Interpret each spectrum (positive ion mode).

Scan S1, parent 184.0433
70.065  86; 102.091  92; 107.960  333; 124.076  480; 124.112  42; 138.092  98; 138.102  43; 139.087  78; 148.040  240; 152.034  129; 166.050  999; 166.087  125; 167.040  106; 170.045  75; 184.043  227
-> Low-mass fragments fit 124.076 C7H10NO+, 70.065 C4H8N+. No confident formula. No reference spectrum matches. Eluted at 441 s.

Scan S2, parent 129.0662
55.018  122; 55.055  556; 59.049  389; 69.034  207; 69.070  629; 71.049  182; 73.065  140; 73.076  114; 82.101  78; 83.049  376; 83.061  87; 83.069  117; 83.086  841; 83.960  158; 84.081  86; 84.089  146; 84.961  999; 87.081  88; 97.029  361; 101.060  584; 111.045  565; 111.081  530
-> Ion formula C5H9N2O2+; adduct and structure open. Eluted at 441 s.

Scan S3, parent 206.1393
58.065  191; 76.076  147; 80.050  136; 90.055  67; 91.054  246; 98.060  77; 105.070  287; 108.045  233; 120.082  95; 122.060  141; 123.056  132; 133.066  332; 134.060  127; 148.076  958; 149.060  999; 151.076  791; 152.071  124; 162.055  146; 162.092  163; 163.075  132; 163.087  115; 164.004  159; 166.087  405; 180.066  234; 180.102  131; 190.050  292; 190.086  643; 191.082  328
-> Best ion formula, uncertain: C9H20NO4+. The call may need more than this one scan. Much of the strong signal is not assigned to this ion. Eluted at 442 s.

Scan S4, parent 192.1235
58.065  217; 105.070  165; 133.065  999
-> Best ion formula, uncertain: C8H18NO4+. The call may need more than this one scan. Eluted at 443 s.

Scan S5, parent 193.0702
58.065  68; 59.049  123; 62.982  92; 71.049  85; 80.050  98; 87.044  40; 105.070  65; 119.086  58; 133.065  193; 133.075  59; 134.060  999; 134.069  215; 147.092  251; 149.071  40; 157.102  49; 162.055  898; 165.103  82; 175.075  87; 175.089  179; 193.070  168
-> Low-mass fragments fit 119.086 C9H11+, 105.070 C8H9+, 71.049 C4H7O+, 59.049 C3H7O+, 58.065 C3H8N+. No confident formula. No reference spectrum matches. Eluted at 444 s.

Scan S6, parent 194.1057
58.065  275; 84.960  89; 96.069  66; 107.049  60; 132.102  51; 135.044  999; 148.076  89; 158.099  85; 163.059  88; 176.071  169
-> Low-mass fragments fit 58.065 C3H8N+. No confident formula. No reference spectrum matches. Eluted at 444 s.

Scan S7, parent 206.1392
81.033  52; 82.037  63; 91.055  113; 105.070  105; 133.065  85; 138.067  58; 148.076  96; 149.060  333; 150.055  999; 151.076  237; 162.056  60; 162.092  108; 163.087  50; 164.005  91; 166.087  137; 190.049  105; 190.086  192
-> No confident formula. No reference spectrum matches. Eluted at 445 s.

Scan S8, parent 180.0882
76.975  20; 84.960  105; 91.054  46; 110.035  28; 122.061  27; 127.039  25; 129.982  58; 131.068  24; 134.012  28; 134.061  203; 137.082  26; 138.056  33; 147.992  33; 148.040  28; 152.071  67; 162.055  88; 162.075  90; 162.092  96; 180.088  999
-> Best ion formula, uncertain: C7H10N5O+. The call may need more than this one scan. Eluted at 447 s.

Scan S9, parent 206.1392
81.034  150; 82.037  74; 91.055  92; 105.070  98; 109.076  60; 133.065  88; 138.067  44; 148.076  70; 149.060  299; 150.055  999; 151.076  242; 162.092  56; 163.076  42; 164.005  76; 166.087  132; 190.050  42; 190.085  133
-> Low-mass fragments fit 109.076 C6H9N2+. No confident formula. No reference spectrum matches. Eluted at 449 s.

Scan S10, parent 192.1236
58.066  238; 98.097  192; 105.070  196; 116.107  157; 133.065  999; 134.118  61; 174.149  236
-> Best ion formula, uncertain: C8H18NO4+. The call may need more than this one scan. Eluted at 450 s.

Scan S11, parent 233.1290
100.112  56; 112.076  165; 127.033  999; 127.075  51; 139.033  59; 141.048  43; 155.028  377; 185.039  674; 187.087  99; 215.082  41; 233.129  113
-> Low-mass fragments fit 127.075 C7H11O2+, 112.076 C6H10NO+, 100.112 C6H14N+. No confident formula. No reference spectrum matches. Eluted at 450 s.

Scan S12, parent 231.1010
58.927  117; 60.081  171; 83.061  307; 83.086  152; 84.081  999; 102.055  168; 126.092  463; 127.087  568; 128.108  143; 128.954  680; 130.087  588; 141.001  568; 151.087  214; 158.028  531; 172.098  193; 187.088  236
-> Low-mass fragments fit 151.087 C8H11N2O+, 128.108 C7H14NO+, 127.087 C6H11N2O+, 126.092 C7H12NO+, 84.081 C5H10N+, 83.086 C6H11+, 83.061 C4H7N2+, 60.081 C3H10N+. Often a marker: 84.081 (lysine or pipecolate immonium); isomers are possible. No confident formula. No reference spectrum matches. Eluted at 451 s.

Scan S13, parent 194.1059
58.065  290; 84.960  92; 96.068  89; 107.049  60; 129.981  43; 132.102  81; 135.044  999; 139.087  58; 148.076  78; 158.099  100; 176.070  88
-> Low-mass fragments fit 139.087 C7H11N2O+, 58.065 C3H8N+. No confident formula. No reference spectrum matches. Eluted at 452 s.

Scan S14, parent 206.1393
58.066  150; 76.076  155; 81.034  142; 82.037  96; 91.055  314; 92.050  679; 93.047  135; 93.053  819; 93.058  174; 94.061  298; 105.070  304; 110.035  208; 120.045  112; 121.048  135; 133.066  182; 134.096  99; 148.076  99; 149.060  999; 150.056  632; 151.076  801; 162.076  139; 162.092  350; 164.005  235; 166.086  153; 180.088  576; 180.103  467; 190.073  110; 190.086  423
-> Best ion formula, uncertain: C9H20NO4+. This ion alone may not settle the call. Much of the strong signal is not assigned to this ion. Eluted at 453 s.

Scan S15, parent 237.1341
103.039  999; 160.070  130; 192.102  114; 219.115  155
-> Likely formula C10H20O6 ([M+H]+, ion C10H21O6+). Estimated probability 0.81. Eluted at 453 s.
Peak assignments: m/z 103.039 C4H7O3+

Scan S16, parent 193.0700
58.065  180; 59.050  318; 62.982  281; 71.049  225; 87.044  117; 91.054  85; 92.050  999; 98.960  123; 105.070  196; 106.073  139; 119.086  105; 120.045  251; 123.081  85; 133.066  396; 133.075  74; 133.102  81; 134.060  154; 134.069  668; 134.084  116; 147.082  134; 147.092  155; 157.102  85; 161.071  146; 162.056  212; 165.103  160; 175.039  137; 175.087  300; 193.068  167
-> Low-mass fragments fit 133.102 C10H13+, 119.086 C9H11+, 105.070 C8H9+, 91.054 C7H7+, 87.044 C4H7O2+, 71.049 C4H7O+, 59.050 C3H7O+, 58.065 C3H8N+. No confident formula. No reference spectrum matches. Eluted at 453 s.

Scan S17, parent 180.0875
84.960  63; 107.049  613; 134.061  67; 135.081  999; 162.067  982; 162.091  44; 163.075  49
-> No confident formula. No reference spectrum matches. Eluted at 454 s.

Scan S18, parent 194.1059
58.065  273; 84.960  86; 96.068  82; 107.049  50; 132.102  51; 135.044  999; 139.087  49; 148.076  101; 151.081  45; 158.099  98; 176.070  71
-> Low-mass fragments fit 148.076 C9H10NO+, 58.065 C3H8N+. No confident formula. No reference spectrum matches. Eluted at 455 s.

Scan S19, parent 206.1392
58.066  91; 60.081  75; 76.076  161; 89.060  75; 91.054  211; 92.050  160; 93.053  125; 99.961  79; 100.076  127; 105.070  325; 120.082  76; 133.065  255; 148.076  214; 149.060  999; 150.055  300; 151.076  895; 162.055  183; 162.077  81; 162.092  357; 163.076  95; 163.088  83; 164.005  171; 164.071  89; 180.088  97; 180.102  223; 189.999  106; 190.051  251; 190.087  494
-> Best ion formula, uncertain: C9H20NO4+. This ion alone may not settle the call. Much of the strong signal is not assigned to this ion. Eluted at 456 s.

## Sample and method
MS platform: Q Exactive
Preparation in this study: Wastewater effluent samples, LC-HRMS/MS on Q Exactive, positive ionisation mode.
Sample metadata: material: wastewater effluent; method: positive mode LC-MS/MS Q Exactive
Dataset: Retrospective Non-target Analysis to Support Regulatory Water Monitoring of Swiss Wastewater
